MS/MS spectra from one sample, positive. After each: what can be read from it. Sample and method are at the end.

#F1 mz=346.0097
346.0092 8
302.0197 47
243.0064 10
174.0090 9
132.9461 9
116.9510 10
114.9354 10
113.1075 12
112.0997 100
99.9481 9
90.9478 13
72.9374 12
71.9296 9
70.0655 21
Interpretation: Reads as iron adduct ion (FeC10H14N2O8+). RT = 0.5 min

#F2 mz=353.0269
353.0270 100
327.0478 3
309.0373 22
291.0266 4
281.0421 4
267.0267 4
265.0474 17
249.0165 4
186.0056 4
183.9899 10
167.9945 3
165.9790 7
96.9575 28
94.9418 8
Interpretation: Reads as calcium adduct ion (CaC10H14N2O8Na+). RT = 0.6 min

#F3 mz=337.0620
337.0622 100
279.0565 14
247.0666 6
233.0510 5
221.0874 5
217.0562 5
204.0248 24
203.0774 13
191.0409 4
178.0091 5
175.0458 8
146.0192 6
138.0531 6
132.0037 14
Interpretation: Tentative formulas, best first: C16H14N2NaO3S+ (81% of fragment height). RT = 0.3 min

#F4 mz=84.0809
84.0809 100 precursor
74.0967 2
72.0281 1
71.9522 10
69.0576 1
67.0546 7 C5H7+ (NH3 lost)
57.0533 2
57.0340 3
56.9653 14
56.0500 54 C3H6N+ (C2H4 lost)
53.0028 18
Interpretation: The ion is C5H10N+. This scan alone may not settle the call. RT = 0.2 min.
Structure candidates for C5H11NO [M+H-H2O]+, most likely first: 8% N-Butylformamide, CCCCNC=O; 4% Pentanamide, CCCCC(N)=O; 3% N-Isobutylformamide, CC(C)CNC=O; 3% Diethylformamide, CCN(C=O)CC; 82% other

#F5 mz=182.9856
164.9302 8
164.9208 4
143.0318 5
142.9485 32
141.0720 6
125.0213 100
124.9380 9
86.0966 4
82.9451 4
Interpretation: Reads as inorganic or metal-containing ion. This scan alone may not settle the call. RT = 0.2 min

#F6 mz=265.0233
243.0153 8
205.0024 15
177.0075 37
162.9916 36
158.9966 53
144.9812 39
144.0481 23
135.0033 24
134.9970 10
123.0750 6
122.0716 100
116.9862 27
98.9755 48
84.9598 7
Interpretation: Mass differences fit C2H4O2 to 205.0024. Tentative formulas, best first: C6H9N4O6S+ (72% of fragment height). RT = 0.7 min

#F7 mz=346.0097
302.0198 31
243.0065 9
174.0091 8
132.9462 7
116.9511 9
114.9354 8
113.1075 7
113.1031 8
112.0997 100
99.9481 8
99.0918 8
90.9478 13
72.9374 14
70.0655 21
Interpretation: Reads as iron adduct ion (FeC10H14N2O8+). RT = 0.7 min

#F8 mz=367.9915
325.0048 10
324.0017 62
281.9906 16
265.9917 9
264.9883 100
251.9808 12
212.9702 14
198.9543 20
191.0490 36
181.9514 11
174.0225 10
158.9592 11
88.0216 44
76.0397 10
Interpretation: Reads as iron adduct ion (FeC9H14NO11+). This scan alone may not settle the call. RT = 0.8 min

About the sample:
Species: Mus musculus
Acquired on: Q Exactive
Sample metadata: material: blood plasma; time: 10 weeks
Project: 2018 Mouse intermittent hypoxia (IH) - Blood plasma
Accession: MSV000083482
